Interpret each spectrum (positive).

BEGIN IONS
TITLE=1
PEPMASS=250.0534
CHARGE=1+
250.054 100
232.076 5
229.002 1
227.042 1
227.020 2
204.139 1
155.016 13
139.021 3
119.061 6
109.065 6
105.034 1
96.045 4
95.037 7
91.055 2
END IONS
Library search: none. Formula: undetermined. By mass alone: 109.065 C7H9O+, 96.045 C5H6NO+, 91.055 C7H7+. Retention time: 5.8 min.

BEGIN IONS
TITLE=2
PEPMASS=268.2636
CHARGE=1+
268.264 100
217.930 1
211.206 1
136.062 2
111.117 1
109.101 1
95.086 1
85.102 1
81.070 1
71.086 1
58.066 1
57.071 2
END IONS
The ion is C17H34NO+. Retention time: 6.8 min.
Peaks: 57.071 = C4H9+ | 58.066 = C3H8N+ | 71.086 = C5H11+ (loss of C12H23NO) | 81.070 = C6H9+ (loss of C11H25NO) | 85.102 = C6H13+ (loss of C11H21NO) | 95.086 = C7H11+ (loss of C10H23NO) | 109.101 = C8H13+ (loss of C9H21NO) | 111.117 = C8H15+ (loss of C9H19NO) | 211.206 = C14H27O+ (loss of C3H7N) | 268.264 = C17H34NO+ precursor

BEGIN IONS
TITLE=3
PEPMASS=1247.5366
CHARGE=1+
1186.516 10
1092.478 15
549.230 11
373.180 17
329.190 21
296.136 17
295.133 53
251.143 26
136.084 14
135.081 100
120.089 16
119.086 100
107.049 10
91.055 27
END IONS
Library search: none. Formula: undetermined. By mass alone: 119.086 C9H11+, 91.055 C7H7+. Retention time: 6.8 min.

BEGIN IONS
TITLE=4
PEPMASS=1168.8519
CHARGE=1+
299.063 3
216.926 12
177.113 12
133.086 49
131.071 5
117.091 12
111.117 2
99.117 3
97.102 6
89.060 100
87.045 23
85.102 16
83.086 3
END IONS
Tentatively CCCCCCCCCCCCCCCCCCOCCOCCOCCOCCOCCOCCOCCOCCOCCOCCOCCOCCOCCOCCOCCOCCOCCOCCOCCOCCO or a related isomer (C58H118O21, [M+NH4]+). Retention time: 6.2 min.
Chance of each structure for C58H118O21 [M+NH4]+: CCCCCCCCCCCCCCCCCCOCCOCCOCCOCCOCCOCCOCCOCCOCCOCCOCCOCCOCCOCCOCCOCCOCCOCCOCCOCCO: 52% | none of these: 48%
Peaks: 85.102 = C6H13+ | 87.045 = C4H7O2+ | 89.060 = C4H9O2+ | 97.102 = C7H13+ | 117.091 = C6H13O2+ | 131.071 = C6H11O3+ | 133.086 = C6H13O3+ | 177.113 = C8H17O4+

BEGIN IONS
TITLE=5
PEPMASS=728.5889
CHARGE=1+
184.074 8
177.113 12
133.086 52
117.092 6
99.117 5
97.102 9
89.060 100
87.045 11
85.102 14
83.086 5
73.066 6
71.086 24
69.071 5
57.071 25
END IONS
Tentatively CCCCCCCCCCCCCCCCCCOCCOCCOCCOCCOCCOCCOCCOCCOCCOCCO or a related isomer (C38H78O11, [M+NH4]+). Retention time: 6.9 min.
Chance of each structure for C38H78O11 [M+NH4]+: CCCCCCCCCCCCCCCCCCOCCOCCOCCOCCOCCOCCOCCOCCOCCOCCO: 68% | none of these: 32%
Peaks: 57.071 = C4H9+ | 69.071 = C5H9+ | 71.086 = C5H11+ | 73.066 = C4H9O+ | 83.086 = C6H11+ | 85.102 = C6H13+ | 87.045 = C4H7O2+ | 97.102 = C7H13+ | 99.117 = C7H15+ | 117.092 = C6H13O2+

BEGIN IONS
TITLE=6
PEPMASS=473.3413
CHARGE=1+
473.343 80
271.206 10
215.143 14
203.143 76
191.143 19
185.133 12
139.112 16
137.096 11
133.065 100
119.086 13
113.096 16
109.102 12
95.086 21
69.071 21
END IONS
Ion formula probably C33H45O2+. Retention time: 6.4 min.
Peaks: 69.071 = C5H9+ | 95.086 = C7H11+ | 109.102 = C8H13+ | 113.096 = C7H13O+ | 119.086 = C9H11+ | 133.065 = C9H9O+ | 137.096 = C9H13O+ | 139.112 = C9H15O+ | 185.133 = C14H17+ | 191.143 = C13H19O+ | 203.143 = C14H19O+ | 215.143 = C15H19O+ | 271.206 = C19H27O+ | 473.343 = C33H45O2+ precursor

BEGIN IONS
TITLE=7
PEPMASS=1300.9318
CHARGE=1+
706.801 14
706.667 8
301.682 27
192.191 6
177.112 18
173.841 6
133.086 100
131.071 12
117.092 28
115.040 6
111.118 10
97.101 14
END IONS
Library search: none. Formula: undetermined. By mass alone: 117.092 C6H13O2+, 111.118 C8H15+, 97.101 C7H13+. Retention time: 6.0 min.

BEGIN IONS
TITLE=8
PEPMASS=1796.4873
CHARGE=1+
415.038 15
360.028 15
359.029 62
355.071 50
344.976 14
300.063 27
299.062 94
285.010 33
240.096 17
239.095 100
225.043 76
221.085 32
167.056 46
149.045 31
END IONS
Likely siloxane background ion. Retention time: 6.6 min.

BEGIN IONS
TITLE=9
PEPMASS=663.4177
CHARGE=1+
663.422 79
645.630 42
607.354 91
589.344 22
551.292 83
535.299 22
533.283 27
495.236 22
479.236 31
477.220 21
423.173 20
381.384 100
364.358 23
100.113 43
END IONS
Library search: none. Formula: undetermined. Losses from the precursor: C4H8 to 607.354. By mass alone: 100.113 C6H14N+. Retention time: 6.1 min.

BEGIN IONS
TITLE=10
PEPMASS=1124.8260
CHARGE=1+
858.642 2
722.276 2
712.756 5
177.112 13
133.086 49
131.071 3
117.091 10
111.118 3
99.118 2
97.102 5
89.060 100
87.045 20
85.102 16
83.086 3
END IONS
Tentatively CCCCCCCCCCCCCCCCCCOCCOCCOCCOCCOCCOCCOCCOCCOCCOCCOCCOCCOCCOCCOCCOCCOCCOCCOCCO or a related isomer (C56H114O20, [M+NH4]+). Retention time: 6.2 min.
Chance of each structure for C56H114O20 [M+NH4]+: CCCCCCCCCCCCCCCCCCOCCOCCOCCOCCOCCOCCOCCOCCOCCOCCOCCOCCOCCOCCOCCOCCOCCOCCOCCO: 41% | none of these: 59%
Peaks: 85.102 = C6H13+ | 87.045 = C4H7O2+ | 89.060 = C4H9O2+ | 97.102 = C7H13+ | 117.091 = C6H13O2+ | 133.086 = C6H13O3+ | 177.112 = C8H17O4+

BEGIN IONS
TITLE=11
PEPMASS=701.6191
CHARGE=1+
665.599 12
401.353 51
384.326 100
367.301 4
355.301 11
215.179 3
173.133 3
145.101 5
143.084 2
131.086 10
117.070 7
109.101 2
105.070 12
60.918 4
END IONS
Ion formula probably C44H81N2O4+. Retention time: 6.1 min.
Chance of each structure for C44H80N2O4 [M+H]+: CCCCCCC(O)CCCCCCCCCCC(=O)NCc1cccc(CNC(=O)CCCCCCCCCCC(O)CCCCCC)c1: 43% | none of these: 57%
Peaks: 105.070 = C8H9+ | 117.070 = C9H9+ | 131.086 = C10H11+ | 145.101 = C11H13+ | 355.301 = C25H39O+ | 367.301 = C26H39O+ | 384.326 = C26H42NO+ | 401.353 = C26H45N2O+ | 665.599 = C44H77N2O2+ (loss of 2 H2O)

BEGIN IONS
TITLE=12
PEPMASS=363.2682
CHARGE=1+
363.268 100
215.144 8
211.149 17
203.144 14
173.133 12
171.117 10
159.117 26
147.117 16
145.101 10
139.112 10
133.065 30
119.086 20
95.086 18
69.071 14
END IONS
Ion C26H35O+, likely [M+H]+ of C26H34O; structure open. Retention time: 6.6 min.
Chance of each structure: C=CC(C)=CC=CC=C(C)C=CC=C(C)C=CC1=C(C)C(=O)CCC1(C)C as [M+H]+ (in silico): 17% | C=CC(C)=CC=CC=C(C)C=CC=C(C)C=CC12OC1(C)CC(O)CC2(C)C as [M+H-H2O]+: 4% | none of these: 79%
Peaks: 69.071 = C5H9+ | 95.086 = C7H11+ | 119.086 = C9H11+ | 133.065 = C9H9O+ | 139.112 = C9H15O+ | 145.101 = C11H13+ | 147.117 = C11H15+ | 159.117 = C12H15+ | 171.117 = C13H15+ (loss of C13H20O) | 173.133 = C13H17+ (loss of C13H18O) | 203.144 = C14H19O+ (loss of C12H16) | 211.149 = C16H19+ (loss of C10H16O) | 215.144 = C15H19O+ (loss of C11H16) | 363.268 = C26H35O+ precursor

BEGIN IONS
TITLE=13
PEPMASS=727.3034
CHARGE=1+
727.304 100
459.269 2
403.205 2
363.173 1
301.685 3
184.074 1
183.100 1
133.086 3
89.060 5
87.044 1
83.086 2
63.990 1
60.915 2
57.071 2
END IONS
Tentatively CC(C)(c1ccccc1)c1ccc(OC(=O)Oc2ccc(C(C)(C)c3ccc(OC(=O)Oc4ccc(C(C)(C)c5ccccc5)cc4)cc3)cc2)cc1 (C47H44O6, [M+Na]+). This ion alone may not settle the call. Retention time: 6.3 min.
Peaks: 57.071 = C4H9+ | 83.086 = C6H11+ | 87.044 = C4H7O2+ | 183.100 = C8H16NaO3+ | 184.074 = C9H12O4+• | 363.173 = C25H24NaO+ | 727.304 = C47H44NaO6+ precursor

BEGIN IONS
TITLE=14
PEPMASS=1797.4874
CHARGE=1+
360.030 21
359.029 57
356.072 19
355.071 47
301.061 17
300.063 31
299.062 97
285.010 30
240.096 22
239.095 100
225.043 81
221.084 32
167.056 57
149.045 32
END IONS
Likely siloxane background ion. Retention time: 6.8 min.

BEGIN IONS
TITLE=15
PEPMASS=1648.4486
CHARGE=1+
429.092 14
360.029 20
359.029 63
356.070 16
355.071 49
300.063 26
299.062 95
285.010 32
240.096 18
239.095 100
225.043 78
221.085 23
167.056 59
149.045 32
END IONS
Likely siloxane background ion. Retention time: 5.8 min.

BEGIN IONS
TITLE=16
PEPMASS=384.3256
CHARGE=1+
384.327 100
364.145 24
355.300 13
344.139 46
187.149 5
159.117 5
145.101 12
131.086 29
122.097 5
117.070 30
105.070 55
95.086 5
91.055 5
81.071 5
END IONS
Ion formula probably C26H42NO+. Retention time: 6.2 min.
Peaks: 81.071 = C6H9+ | 91.055 = C7H7+ | 95.086 = C7H11+ | 105.070 = C8H9+ | 117.070 = C9H9+ | 122.097 = C8H12N+ | 131.086 = C10H11+ | 145.101 = C11H13+ | 159.117 = C12H15+ | 187.149 = C14H19+ (loss of C12H23NO) | 355.300 = C25H39O+ (loss of CH3N) | 384.327 = C26H42NO+ precursor

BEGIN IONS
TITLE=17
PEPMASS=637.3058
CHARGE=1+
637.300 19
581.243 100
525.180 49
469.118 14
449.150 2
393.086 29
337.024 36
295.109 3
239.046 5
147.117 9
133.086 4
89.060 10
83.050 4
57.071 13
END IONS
Tentatively CC(C)(C)c1ccc(OP2(=O)OCC3(CO2)COP(=O)(Oc2ccc(C(C)(C)C)cc2C(C)(C)C)OC3)c(C(C)(C)C)c1 or a related isomer (C33H50O8P2, [M+H]+). Retention time: 5.9 min.
Chance of each structure for C33H50O8P2 [M+H]+: CC(C)(C)c1ccc(OP2(=O)OCC3(CO2)COP(=O)(Oc2ccc(C(C)(C)C)cc2C(C)(C)C)OC3)c(C(C)(C)C)c1: 38% | none of these: 62%
Peaks: 57.071 = C4H9+ | 83.050 = C5H7O+ | 147.117 = C11H15+ | 239.046 = C4H17O7P2+ | 337.024 = C11H15O8P2+ | 393.086 = C15H23O8P2+ | 469.118 = C21H27O8P2+ (loss of C12H24) | 525.180 = C25H35O8P2+ (loss of C8H16) | 581.243 = C29H43O8P2+ (loss of C4H8)

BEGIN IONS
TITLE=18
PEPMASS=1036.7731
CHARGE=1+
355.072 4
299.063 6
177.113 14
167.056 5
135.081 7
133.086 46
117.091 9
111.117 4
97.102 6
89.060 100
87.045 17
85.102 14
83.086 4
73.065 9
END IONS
Ion C52H110NO18+, likely [M+NH4]+ of C52H106O18; structure open. Retention time: 6.4 min.
Chance of each structure for C52H106O18 [M+NH4]+: CCCCCCCCCCCCCCCCCCOCCOCCOCCOCCOCCOCCOCCOCCOCCOCCOCCOCCOCCOCCOCCOCCOCCO: 48% | none of these: 52%
Peaks: 73.065 = C4H9O+ | 83.086 = C6H11+ | 85.102 = C6H13+ | 87.045 = C4H7O2+ | 89.060 = C4H9O2+ | 97.102 = C7H13+ | 111.117 = C8H15+ | 117.091 = C6H13O2+ | 133.086 = C6H13O3+ | 135.081 = C9H11O+ | 167.056 = C5H11O6+ | 177.113 = C8H17O4+ | 299.063 = C9H15O11+ | 355.072 = C8H19O15+

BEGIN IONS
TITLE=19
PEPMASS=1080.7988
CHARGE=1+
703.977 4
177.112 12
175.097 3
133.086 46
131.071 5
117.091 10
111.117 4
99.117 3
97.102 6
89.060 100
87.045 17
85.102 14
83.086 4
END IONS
Ion C54H114NO19+, likely [M+NH4]+ of C54H110O19; structure open. Retention time: 6.3 min.
Chance of each structure for C54H110O19 [M+NH4]+: CCCCCCCCCCCCCCCCCCOCCOCCOCCOCCOCCOCCOCCOCCOCCOCCOCCOCCOCCOCCOCCOCCOCCOCCO: 48% | none of these: 52%
Peaks: 85.102 = C6H13+ | 87.045 = C4H7O2+ | 89.060 = C4H9O2+ | 97.102 = C7H13+ | 111.117 = C8H15+ | 117.091 = C6H13O2+ | 131.071 = C6H11O3+ | 133.086 = C6H13O3+ | 177.112 = C8H17O4+

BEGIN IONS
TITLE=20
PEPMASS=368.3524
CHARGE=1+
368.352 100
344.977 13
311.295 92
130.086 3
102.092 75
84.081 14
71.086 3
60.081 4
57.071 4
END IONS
Ion formula probably C23H46NO2+. The spectrum may be mixed. Retention time: 6.0 min.
Peaks: 57.071 = C4H9+ | 60.081 = C3H10N+ | 84.081 = C5H10N+ | 102.092 = C5H12NO+ | 311.295 = C20H39O2+ (loss of C3H7N) | 368.352 = C23H46NO2+ precursor

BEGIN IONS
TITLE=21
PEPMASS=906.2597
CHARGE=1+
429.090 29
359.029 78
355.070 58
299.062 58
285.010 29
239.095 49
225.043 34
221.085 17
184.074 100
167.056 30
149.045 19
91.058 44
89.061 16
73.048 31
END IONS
Likely siloxane background ion. Retention time: 6.2 min.

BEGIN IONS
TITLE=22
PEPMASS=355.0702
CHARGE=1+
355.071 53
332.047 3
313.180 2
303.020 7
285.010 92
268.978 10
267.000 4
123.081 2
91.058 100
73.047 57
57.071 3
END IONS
Likely siloxane background ion. Retention time: 5.6 min.

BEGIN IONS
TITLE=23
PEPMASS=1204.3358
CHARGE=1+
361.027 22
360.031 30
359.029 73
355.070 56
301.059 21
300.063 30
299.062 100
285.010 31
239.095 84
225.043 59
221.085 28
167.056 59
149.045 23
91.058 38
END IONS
Likely siloxane background ion. Retention time: 5.8 min.

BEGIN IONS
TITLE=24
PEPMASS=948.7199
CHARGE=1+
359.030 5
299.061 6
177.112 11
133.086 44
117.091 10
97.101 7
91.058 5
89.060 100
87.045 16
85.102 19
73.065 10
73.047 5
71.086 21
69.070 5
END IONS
Ion C48H102NO16+, likely [M+NH4]+ of C48H98O16; structure open. Retention time: 6.5 min.
Chance of each structure for C48H98O16 [M+NH4]+: CCCCCCCCCCCCCCCCCCOCCOCCOCCOCCOCCOCCOCCOCCOCCOCCOCCOCCOCCOCCOCCO: 48% | none of these: 52%
Peaks: 69.070 = C5H9+ | 71.086 = C5H11+ | 73.065 = C4H9O+ | 85.102 = C6H13+ | 87.045 = C4H7O2+ | 89.060 = C4H9O2+ | 97.101 = C7H13+ | 117.091 = C6H13O2+ | 133.086 = C6H13O3+ | 177.112 = C8H17O4+ | 299.061 = C9H15O11+

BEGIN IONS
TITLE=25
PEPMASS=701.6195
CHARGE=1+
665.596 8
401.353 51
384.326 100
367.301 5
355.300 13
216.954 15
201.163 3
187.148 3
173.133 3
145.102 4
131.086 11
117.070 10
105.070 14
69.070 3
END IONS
Ion formula probably C44H81N2O4+. Retention time: 6.9 min.
Chance of each structure for C44H80N2O4 [M+H]+: CCCCCCC(O)CCCCCCCCCCC(=O)NCc1cccc(CNC(=O)CCCCCCCCCCC(O)CCCCCC)c1: 43% | none of these: 57%
Peaks: 105.070 = C8H9+ | 117.070 = C9H9+ | 131.086 = C10H11+ | 145.102 = C11H13+ | 355.300 = C25H39O+ | 367.301 = C26H39O+ | 384.326 = C26H42NO+ | 401.353 = C26H45N2O+

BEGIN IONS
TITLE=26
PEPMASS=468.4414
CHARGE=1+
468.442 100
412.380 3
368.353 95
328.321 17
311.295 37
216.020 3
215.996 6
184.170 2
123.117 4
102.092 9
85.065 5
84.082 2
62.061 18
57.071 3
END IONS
Likely CCCCCCCCCCCCCCCCCC(=O)OCCN1C(C)(C)CC(O)CC1(C)C or a close isomer (C29H57NO3, [M+H]+). Likely class: Fatty Acyls. Retention time: 6.1 min.
Chance of each structure for C29H57NO3 [M+H]+: CCCCCCCCCCCCCCCCCC(=O)OCCN1C(C)(C)CC(O)CC1(C)C: 71% | none of these: 29%
Peaks: 62.061 = C2H8NO+ | 85.065 = C5H9O+ | 102.092 = C5H12NO+ | 123.117 = C9H15+ | 311.295 = C20H39O2+ (loss of C9H19NO) | 328.321 = C20H42NO2+ (loss of C9H16O) | 368.353 = C23H46NO2+ (loss of C6H12O) | 468.442 = C29H58NO3+ precursor

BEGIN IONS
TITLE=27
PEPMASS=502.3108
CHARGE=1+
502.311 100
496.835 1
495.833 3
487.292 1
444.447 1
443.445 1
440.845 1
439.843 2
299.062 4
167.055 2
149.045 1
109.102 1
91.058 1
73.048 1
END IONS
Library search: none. Formula: undetermined. By mass alone: 109.102 C8H13+. Retention time: 6.8 min.

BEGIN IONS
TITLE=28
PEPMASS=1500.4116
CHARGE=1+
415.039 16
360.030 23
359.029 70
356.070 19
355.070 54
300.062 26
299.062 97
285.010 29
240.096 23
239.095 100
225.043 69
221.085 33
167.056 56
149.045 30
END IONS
Likely siloxane background ion. Retention time: 6.4 min.

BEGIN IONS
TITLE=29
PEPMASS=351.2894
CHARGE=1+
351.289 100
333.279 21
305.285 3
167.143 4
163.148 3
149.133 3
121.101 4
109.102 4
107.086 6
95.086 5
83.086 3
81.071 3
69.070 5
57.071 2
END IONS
Tentatively 3,4-Dimethyl-5-pentyl-2-furanundecanoic acid, CCCCCc1oc(CCCCCCCCCCC(=O)O)c(C)c1C or a related isomer (C22H38O3, [M+H]+). Retention time: 6.1 min.
Chance of each structure for C22H38O3 [M+H]+: 3,4-Dimethyl-5-pentyl-2-furanundecanoic acid, CCCCCc1oc(CCCCCCCCCCC(=O)O)c(C)c1C: 51% | none of these: 49%
Peaks: 57.071 = C4H9+ | 69.070 = C5H9+ | 81.071 = C6H9+ | 83.086 = C6H11+ | 95.086 = C7H11+ | 107.086 = C8H11+ | 109.102 = C8H13+ | 121.101 = C9H13+ | 149.133 = C11H17+ | 163.148 = C12H19+ (loss of C10H20O3) | 167.143 = C11H19O+ (loss of C11H20O2) | 305.285 = C21H37O+ (loss of CH2O2) | 333.279 = C22H37O2+ (loss of H2O) | 351.289 = C22H39O3+ precursor

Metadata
Species: Danio rerio
Instrument: Thermo Q Exactive HF-X Orbitrap
Preparation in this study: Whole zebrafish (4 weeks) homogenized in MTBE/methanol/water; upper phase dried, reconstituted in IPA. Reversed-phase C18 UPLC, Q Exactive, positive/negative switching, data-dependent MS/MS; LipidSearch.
Run details: method: reversed phase C18, positive/negative switching, lipidomics; genotype: tango2 mutant; material: muscle; time: 4 weeks; chromatography: Reversed phase; ACQUITY UPLC BEH C18 (100 x 2.1mm,1.7um)
Title: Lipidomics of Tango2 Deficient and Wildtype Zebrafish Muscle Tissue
